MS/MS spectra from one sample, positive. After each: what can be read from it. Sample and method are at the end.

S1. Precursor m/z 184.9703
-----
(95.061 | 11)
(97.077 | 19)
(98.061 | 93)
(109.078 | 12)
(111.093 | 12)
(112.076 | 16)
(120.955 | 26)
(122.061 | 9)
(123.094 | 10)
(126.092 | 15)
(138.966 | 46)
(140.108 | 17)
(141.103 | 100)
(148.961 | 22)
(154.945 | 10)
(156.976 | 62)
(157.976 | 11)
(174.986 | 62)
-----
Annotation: Reads as inorganic or metal-containing ion. This scan alone may not settle the call. tR 15 s.

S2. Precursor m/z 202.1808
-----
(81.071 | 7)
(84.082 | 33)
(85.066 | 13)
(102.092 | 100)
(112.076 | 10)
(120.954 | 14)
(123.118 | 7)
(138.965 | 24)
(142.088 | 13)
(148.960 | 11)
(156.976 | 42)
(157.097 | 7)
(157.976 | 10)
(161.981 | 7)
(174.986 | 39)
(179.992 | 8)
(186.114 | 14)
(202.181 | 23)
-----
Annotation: [M+H]+ of C11H23NO2; best candidate, uncertain: 4-Hydroxy-1-(2-hydroxyethyl)-2,2,6,6-tetramethylpiperidine, CC1(C)CC(O)CC(C)(C)N1CCO. tR 16 s.

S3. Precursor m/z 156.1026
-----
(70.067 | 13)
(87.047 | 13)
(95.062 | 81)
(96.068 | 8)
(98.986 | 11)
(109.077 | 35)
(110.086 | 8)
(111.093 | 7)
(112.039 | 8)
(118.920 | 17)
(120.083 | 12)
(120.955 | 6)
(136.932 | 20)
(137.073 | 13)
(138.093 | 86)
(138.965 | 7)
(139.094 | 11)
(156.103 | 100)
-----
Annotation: C8H14NO2+; most likely C8H13NO2 as [M+H]+. No structure assigned. tR 16 s.

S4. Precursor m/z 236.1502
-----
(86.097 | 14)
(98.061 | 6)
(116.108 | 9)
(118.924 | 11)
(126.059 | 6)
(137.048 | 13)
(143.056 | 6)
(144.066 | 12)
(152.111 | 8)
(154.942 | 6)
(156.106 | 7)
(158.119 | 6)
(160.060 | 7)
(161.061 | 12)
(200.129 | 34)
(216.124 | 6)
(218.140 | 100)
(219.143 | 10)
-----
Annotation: C10H22NO5+; most likely C10H21NO5 as [M+H]+. No structure assigned. tR 21 s.
Peak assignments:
86.097 = C5H12N+
98.061 = C5H8NO+
116.108 = C6H14NO+
158.119 = C8H16NO2+ (C2H6O3 lost)
200.129 = C10H18NO3+ (2 H2O lost)
218.140 = C10H20NO4+ (H2O lost)

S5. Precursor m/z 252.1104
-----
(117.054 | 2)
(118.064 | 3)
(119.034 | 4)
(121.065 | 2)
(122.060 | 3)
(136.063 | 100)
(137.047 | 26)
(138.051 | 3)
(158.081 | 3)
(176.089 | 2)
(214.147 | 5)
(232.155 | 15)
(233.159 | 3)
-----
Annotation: [M+H]+ of C10H13N5O3; best candidate, uncertain: Deoxyadenosine, Nc1ncnc2c1ncn2C1CC(O)C(CO)O1. tR 26 s.
Peak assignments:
136.063 = C5H6N5+
Possible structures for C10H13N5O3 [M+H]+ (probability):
52% Deoxyadenosine, Nc1ncnc2c1ncn2C1CC(O)C(CO)O1
10% cordycepin, Nc1ncnc2c1ncn2C1OC(CO)CC1O
7% 5'-deoxyadenosine, CC1OC(n2cnc3c(N)ncnc32)C(O)C1O
31% none of these

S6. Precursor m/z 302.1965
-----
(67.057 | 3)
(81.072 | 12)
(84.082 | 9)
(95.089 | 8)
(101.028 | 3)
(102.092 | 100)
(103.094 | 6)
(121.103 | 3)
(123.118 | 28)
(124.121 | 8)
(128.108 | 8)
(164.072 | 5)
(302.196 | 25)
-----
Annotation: [M+H]+ of C15H27NO5; best candidate, uncertain: CC1(C)CC(OC(=O)CCC(=O)O)CC(C)(C)N1CCO. tR 66 s.
Peak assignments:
84.082 = C5H10N+
102.092 = C5H12NO+
123.118 = C9H15+
128.108 = C7H14NO+
164.072 = C9H10NO2+
302.196 = C15H28NO5+ (precursor)
Possible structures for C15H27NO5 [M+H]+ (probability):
65% CC1(C)CC(OC(=O)CCC(=O)O)CC(C)(C)N1CCO
5% CC1(C)CC(O)CC(C)(C)N1CCOC(=O)CCC(=O)O
4% CCON1C(C)(C)CC(OC(=O)CCC(=O)O)CC1(C)C
3% CC(O)N1C(C)(C)CC(OC(=O)CCC(=O)O)CC1(C)C
23% none of these

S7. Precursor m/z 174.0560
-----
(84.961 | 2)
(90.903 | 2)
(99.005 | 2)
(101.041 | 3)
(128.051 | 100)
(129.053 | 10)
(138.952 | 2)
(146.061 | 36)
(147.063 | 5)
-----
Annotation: [M+H]+ of C10H7NO2; best candidate, uncertain: 2-quinolinecarboxylic acid, O=C(O)c1ccc2ccccc2n1. tR 89 s.
Peak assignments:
128.051 = C9H6N+ (CH2O2 lost)
146.061 = C9H8NO+ (CO lost)
Possible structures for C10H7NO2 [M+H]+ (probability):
64% 2-quinolinecarboxylic acid, O=C(O)c1ccc2ccccc2n1
36% none of these

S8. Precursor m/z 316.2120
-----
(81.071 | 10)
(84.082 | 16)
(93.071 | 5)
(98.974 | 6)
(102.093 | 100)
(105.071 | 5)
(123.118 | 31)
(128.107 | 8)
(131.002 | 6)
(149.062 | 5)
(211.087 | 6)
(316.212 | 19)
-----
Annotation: C16H30NO5+; most likely C16H29NO5 as [M+H]+. No structure assigned. tR 157 s.
Peak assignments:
81.071 = C6H9+
84.082 = C5H10N+
93.071 = C7H9+
102.093 = C5H12NO+
105.071 = C8H9+
123.118 = C9H15+
128.107 = C7H14NO+
149.062 = C9H9O2+
316.212 = C16H30NO5+ (precursor)
Possible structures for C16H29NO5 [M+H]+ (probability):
11% COC(=O)CCC(=O)OCCN1C(C)(C)CC(O)CC1(C)C
3% CC1(C)CC(OC(=O)CCCC(=O)O)CC(C)(C)N1CCO (in silico)
3% COC(=O)CCC(=O)OC1CC(C)(C)N(CCO)C(C)(C)C1 (in silico)
83% none of these

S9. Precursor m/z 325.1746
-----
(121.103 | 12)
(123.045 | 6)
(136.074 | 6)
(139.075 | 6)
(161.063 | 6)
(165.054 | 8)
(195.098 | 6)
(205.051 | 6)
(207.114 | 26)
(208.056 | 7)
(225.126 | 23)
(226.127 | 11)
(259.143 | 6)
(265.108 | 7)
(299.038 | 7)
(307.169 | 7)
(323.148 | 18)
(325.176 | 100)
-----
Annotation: Best ion formula, uncertain: C16H25N2O5+. This scan alone may not settle the call. tR 172 s.
Peak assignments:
121.103 = C9H13+
139.075 = C8H11O2+
165.054 = C9H9O3+
195.098 = C6H15N2O5+
207.114 = C11H15N2O2+
225.126 = C11H17N2O3+
265.108 = C14H17O5+ (C2H8N2 lost)
307.169 = C16H23N2O4+ (H2O lost)
325.176 = C16H25N2O5+ (precursor)

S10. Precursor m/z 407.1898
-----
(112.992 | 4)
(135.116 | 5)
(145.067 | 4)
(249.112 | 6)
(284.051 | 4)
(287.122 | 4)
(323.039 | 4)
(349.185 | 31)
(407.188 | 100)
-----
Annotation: Candidate ion formulas, none certain: C23H27N4OS+, score 0.26. tR 178 s.

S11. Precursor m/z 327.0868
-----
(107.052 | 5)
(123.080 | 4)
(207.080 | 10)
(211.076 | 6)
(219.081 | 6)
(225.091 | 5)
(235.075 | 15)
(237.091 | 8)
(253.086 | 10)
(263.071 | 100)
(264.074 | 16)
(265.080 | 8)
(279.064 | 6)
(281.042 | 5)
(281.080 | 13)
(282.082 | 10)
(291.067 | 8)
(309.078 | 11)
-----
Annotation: C18H15O6+; most likely C18H14O6 as [M+H]+. No structure assigned. tR 180 s.
Peak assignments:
207.080 = C15H11O+
211.076 = C14H11O2+
219.081 = C16H11O+
225.091 = C15H13O2+
235.075 = C16H11O2+ (C2H4O4 lost)
237.091 = C16H13O2+ (C2H2O4 lost)
253.086 = C16H13O3+ (C2H2O3 lost)
263.071 = C17H11O3+ (CH2O2 + H2O lost)
279.064 = C17H11O4+ (CH4O2 lost)
281.080 = C17H13O4+ (CH2O2 lost)
291.067 = C18H11O4+ (2 H2O lost)
309.078 = C18H13O5+ (H2O lost)

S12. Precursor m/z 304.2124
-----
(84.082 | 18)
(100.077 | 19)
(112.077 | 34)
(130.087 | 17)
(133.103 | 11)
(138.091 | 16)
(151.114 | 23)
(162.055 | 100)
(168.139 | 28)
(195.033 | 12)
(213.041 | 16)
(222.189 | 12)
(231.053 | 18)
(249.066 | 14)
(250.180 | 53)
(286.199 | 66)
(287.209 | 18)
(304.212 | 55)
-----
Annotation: C15H30NO5+; most likely C15H29NO5 as [M+H]+. No structure assigned. tR 185 s.
Peak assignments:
84.082 = C5H10N+
100.077 = C5H10NO+
112.077 = C6H10NO+
130.087 = C6H12NO2+
133.103 = C10H13+
138.091 = C8H12NO+
151.114 = C10H15O+
168.139 = C10H18NO+
222.189 = C14H24NO+ (CH6O4 lost)
250.180 = C15H24NO2+ (3 H2O lost)
286.199 = C15H28NO4+ (H2O lost)
304.212 = C15H30NO5+ (precursor)
Possible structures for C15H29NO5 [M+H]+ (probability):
11% O=C(O)CCCCCCCC(O)CNCCCCC(=O)O (in silico)
89% none of these

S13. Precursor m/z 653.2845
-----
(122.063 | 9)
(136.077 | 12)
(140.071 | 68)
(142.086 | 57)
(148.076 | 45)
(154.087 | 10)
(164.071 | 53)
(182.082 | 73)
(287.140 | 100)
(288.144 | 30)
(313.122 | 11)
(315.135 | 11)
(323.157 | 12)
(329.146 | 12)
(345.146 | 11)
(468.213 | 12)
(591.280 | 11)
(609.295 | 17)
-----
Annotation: Best ion formula, uncertain: C33H41N4O10+. tR 190 s.
Peak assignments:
136.077 = C8H10NO+
140.071 = C7H10NO2+
142.086 = C7H12NO2+
148.076 = C9H10NO+
154.087 = C8H12NO2+
164.071 = C9H10NO2+
182.082 = C9H12NO3+
468.213 = C25H30N3O6+
591.280 = C32H39N4O7+ (CH2O3 lost)
609.295 = C32H41N4O8+ (CO2 lost)

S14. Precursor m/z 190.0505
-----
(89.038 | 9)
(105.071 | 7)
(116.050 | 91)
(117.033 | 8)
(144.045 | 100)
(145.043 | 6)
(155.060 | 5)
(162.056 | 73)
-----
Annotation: [M+H]+ of C10H7NO3; a weak lead is Kynurenic acid, O=C(O)c1cc(=O)c2ccccc2[nH]1 or something close to it. tR 206 s.
Peak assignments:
89.038 = C7H5+
116.050 = C8H6N+ (C2H2O3 lost)
117.033 = C8H5O+ (C2H3NO2 lost)
144.045 = C9H6NO+ (CH2O2 lost)
162.056 = C9H8NO2+ (CO lost)
Possible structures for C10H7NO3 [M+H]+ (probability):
38% Kynurenic acid, O=C(O)c1cc(=O)c2ccccc2[nH]1
5% 8-hydroxy-2-quinolinecarboxylic acid, O=C(O)c1ccc2cccc(O)c2n1
57% none of these

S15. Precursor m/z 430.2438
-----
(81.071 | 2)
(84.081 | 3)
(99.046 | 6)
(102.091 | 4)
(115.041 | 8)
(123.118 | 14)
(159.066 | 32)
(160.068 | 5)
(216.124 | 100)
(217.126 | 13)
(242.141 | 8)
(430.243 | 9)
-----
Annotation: Likely COC(=O)CCC(=O)OCCN1C(C)(C)CC(OC(=O)CCC(=O)OC)CC1(C)C (C21H35NO8, [M+H]+). Likely class: Carboxylic acids and derivatives. tR 209 s.
Peak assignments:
99.046 = C5H7O2+
102.091 = C5H12NO+
115.041 = C5H7O3+ (*C(=O)CCC(=O)OC)
123.118 = C9H15+
159.066 = C7H11O4+ (*CCOC(=O)CCC(=O)OC)
216.124 = C10H18NO4+
242.141 = C12H20NO4+
430.243 = C21H36NO8+ (precursor)
Possible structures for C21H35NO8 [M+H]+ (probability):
78% COC(=O)CCC(=O)OCCN1C(C)(C)CC(OC(=O)CCC(=O)OC)CC1(C)C
22% none of these

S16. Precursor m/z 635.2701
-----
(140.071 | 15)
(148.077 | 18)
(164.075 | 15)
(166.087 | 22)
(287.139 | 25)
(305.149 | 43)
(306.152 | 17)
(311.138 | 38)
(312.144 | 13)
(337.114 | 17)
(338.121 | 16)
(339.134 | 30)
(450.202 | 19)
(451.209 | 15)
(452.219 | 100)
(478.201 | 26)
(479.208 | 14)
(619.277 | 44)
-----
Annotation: C33H39N4O9+; most likely C33H38N4O9 as [M+H]+. No structure assigned. tR 210 s.
Peak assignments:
140.071 = C7H10NO2+
148.077 = C9H10NO+
166.087 = C9H12NO2+
450.202 = C25H28N3O5+

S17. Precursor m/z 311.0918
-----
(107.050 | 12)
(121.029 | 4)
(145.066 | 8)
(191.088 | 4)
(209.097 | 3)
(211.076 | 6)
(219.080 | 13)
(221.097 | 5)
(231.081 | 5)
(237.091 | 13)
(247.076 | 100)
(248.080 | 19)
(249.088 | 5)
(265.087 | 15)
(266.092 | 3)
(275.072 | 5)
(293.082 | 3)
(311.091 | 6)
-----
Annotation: C18H15O5+; most likely C18H14O5 as [M+H]+. No structure assigned. tR 211 s.
Peak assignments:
107.050 = C7H7O+
145.066 = C10H9O+
211.076 = C14H11O2+
219.080 = C16H11O+ (C2H4O4 lost)
221.097 = C16H13O+ (C2H2O4 lost)
231.081 = C17H11O+ (CH4O4 lost)
237.091 = C16H13O2+ (C2H2O3 lost)
247.076 = C17H11O2+ (CH2O2 + H2O lost)
265.087 = C17H13O3+ (CH2O2 lost)
275.072 = C18H11O3+ (2 H2O lost)
311.091 = C18H15O5+ (precursor)

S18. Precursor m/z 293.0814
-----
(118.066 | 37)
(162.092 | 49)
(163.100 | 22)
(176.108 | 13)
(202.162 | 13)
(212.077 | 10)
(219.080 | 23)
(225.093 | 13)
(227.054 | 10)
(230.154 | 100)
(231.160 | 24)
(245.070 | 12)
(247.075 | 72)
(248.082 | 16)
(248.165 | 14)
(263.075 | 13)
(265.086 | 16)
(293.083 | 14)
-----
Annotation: Ion formula C18H13O4+; adduct and structure open. This scan alone may not settle the call. tR 215 s.

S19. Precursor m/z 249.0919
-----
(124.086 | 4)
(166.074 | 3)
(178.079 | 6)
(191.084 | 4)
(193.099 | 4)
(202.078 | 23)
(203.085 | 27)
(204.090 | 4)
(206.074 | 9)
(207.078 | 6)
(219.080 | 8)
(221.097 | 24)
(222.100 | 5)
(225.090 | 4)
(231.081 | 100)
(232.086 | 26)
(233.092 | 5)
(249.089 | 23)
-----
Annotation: C17H13O2+; most likely C17H12O2 as [M+H]+. No structure assigned. tR 219 s.
Peak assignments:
203.085 = C16H11+ (CH2O2 lost)
219.080 = C16H11O+ (CH2O lost)
221.097 = C16H13O+ (CO lost)
231.081 = C17H11O+ (H2O lost)
249.089 = C17H13O2+ (precursor)
Possible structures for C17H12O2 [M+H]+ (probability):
8% 3,3'-spirobi[indene]-4,4'-diol, Oc1cccc2c1C1(C=C2)C=Cc2cccc(O)c21
6% 10,12-dihydrobenzo[b]xanthen-9-one, O=C1C=Cc2cc3c(cc2C1)Cc1ccccc1O3
86% none of these

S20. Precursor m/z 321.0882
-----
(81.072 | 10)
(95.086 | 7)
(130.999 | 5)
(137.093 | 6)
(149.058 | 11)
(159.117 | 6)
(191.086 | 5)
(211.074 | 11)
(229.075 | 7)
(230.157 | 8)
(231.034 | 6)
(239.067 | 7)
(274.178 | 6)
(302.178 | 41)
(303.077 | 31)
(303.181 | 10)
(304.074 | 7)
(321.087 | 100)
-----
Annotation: Ion formula C18H13N2O4+; adduct and structure open. This scan alone may not settle the call. tR 223 s.

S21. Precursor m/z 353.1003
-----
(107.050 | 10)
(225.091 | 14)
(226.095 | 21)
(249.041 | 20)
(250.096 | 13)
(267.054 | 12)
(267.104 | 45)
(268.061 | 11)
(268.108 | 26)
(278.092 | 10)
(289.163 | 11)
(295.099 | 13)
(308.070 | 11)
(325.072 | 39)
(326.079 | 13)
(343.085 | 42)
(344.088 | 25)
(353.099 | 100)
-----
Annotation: C18H18NaO6+; most likely C18H18O6 as [M+Na]+. No structure assigned. This scan alone may not settle the call. tR 224 s.
Peak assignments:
107.050 = C7H7O+
249.041 = C12H9O6+
325.072 = C16H14NaO6+ (C2H4 lost)
353.099 = C18H18NaO6+ (precursor)

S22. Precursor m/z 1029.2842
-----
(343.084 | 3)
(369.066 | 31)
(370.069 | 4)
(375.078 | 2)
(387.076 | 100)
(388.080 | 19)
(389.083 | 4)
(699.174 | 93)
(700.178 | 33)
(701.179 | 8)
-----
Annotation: C46H54NaO25+; most likely C46H54O25 as [M+Na]+. No structure assigned. Another ion of the same compound would help confirm this. tR 225 s.

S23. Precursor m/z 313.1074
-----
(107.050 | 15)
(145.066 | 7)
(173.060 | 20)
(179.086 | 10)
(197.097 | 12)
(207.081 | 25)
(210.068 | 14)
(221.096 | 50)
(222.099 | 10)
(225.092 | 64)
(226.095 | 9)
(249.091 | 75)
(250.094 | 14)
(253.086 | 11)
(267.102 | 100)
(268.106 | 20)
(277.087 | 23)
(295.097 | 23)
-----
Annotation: C18H17O5+; most likely C18H16O5 as [M+H]+. No structure assigned. tR 225 s.
Peak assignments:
107.050 = C7H7O+
145.066 = C10H9O+
173.060 = C11H9O2+
179.086 = C14H11+
197.097 = C14H13O+
207.081 = C15H11O+
221.096 = C16H13O+ (C2H4O4 lost)
225.092 = C15H13O2+ (C3H4O3 lost)
249.091 = C17H13O2+ (CH2O2 + H2O lost)
253.086 = C16H13O3+ (C2H4O2 lost)
267.102 = C17H15O3+ (CH2O2 lost)
277.087 = C18H13O3+ (2 H2O lost)
295.097 = C18H15O4+ (H2O lost)

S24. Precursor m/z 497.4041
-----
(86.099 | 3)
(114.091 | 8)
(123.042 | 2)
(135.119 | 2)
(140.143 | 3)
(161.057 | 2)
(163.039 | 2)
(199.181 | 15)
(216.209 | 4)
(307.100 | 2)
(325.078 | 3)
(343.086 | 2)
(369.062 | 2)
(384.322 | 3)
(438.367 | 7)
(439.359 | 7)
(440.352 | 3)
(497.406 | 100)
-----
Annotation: By mass alone: 140.143 C9H18N+, 135.119 C10H15+. tR 229 s.

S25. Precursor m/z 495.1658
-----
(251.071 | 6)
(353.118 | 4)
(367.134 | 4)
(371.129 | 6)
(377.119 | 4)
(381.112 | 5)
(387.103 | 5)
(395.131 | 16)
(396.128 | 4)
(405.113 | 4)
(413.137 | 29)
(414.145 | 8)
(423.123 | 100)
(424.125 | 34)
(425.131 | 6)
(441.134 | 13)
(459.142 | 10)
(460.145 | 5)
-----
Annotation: Best ion formula, uncertain: C27H27O9+. tR 233 s.
Peak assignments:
251.071 = C16H11O3+
371.129 = C24H19O4+
381.112 = C25H17O4+
405.113 = C27H17O4+ (H10O5 lost)
413.137 = C26H21O5+ (CH6O4 lost)
423.123 = C27H19O5+ (H8O4 lost)
441.134 = C27H21O6+ (3 H2O lost)
459.142 = C27H23O7+ (2 H2O lost)

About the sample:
Source: Ceratotherium simum simum
Acquired on: maXis
Study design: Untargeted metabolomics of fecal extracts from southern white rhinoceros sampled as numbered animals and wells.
Extract: methanol
Material: feces
Method: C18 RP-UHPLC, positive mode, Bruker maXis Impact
Project: SD Zoo - TheWilds - Maxis
Accession: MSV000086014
